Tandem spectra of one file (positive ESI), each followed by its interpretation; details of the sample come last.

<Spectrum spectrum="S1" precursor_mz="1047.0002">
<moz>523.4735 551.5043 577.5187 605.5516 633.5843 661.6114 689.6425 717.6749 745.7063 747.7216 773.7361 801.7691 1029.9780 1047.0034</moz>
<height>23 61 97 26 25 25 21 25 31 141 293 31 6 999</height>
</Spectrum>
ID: Likely formula C67H128O6 ([M+NH4]+, ion C67H132NO6+). Estimated probability 0.80. Elutes at 12.4 min.
Annotated peaks: 1047.0034 = C67H132NO6+ (precursor) | 801.7691 = C53H101O4+ | 773.7361 = C51H97O4+ | 747.7216 = C49H95O4+ | 745.7063 = C49H93O4+ | 717.6749 = C47H89O4+ | 689.6425 = C45H85O4+ | 661.6114 = C43H81O4+ | 633.5843 = C41H77O4+ | 605.5516 = C39H73O4+ | 577.5187 = C37H69O4+

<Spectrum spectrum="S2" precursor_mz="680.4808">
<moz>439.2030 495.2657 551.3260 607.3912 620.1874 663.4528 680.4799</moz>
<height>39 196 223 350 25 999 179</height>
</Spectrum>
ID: Likely Tris(2,4-di-tert-butylphenyl)phosphate, CC(C)(C)c1ccc(OP(=O)(Oc2ccc(C(C)(C)C)cc2C(C)(C)C)Oc2ccc(C(C)(C)C)cc2C(C)(C)C)c(C(C)(C)C)c1 or a close isomer (C42H63O4P, [M+NH4]+). Likely class: Organic phosphoric acids and derivatives. Estimated probability 0.78. Elutes at 15.5 min.
Possible structures for C42H63O4P [M+NH4]+ (probability): Tris(2,4-di-tert-butylphenyl)phosphate, CC(C)(C)c1ccc(OP(=O)(Oc2ccc(C(C)(C)C)cc2C(C)(C)C)Oc2ccc(C(C)(C)C)cc2C(C)(C)C)c(C(C)(C)C)c1: 36% | tris(3,5-ditert-butylphenyl) phosphate, CC(C)(C)c1cc(OP(=O)(Oc2cc(C(C)(C)C)cc(C(C)(C)C)c2)Oc2cc(C(C)(C)C)cc(C(C)(C)C)c2)cc(C(C)(C)C)c1: 4% | other: 60%
Annotated peaks: 680.4799 = C42H67NO4P+ (precursor) | 663.4528 = C42H64O4P+ loss of NH3 | 607.3912 = C38H56O4P+ loss of C4H11N | 551.3260 = C34H48O4P+ loss of C8H19N | 495.2657 = C30H40O4P+ loss of C12H27N

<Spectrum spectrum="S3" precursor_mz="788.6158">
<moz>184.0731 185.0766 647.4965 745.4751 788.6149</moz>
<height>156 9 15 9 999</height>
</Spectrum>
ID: Likely formula C44H86NO8P ([M+H]+, ion C44H87NO8P+). Likely class: Glycerophospholipids. Estimated probability 0.93. Elutes at 17.3 min.
Annotated peaks: 788.6149 = C44H87NO8P+ (precursor) | 184.0731 = C5H15NO4P+

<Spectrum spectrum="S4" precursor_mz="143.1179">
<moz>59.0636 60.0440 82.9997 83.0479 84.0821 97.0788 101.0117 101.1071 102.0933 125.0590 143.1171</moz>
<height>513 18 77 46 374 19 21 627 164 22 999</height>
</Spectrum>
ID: Best ion formula, uncertain: C7H15N2O+. Another ion of the same compound would help confirm this. Elutes at 18.1 min.

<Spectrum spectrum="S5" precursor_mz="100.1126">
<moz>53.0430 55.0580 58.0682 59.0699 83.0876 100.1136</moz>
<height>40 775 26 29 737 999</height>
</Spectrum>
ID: Composition C6H14N+; not identified further. Elutes at 19.0 min.

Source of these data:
Organism: Mus musculus
Sample metadata: treatment: 5% ethanol diet, 10 days; genotype: control (shLacz adenovirus); material: liver tissue (pooled); method: positive mode
Title: Metabolomics Workbench ST000674 - GNPS - Bmal1-ethanol based diet and liver injury
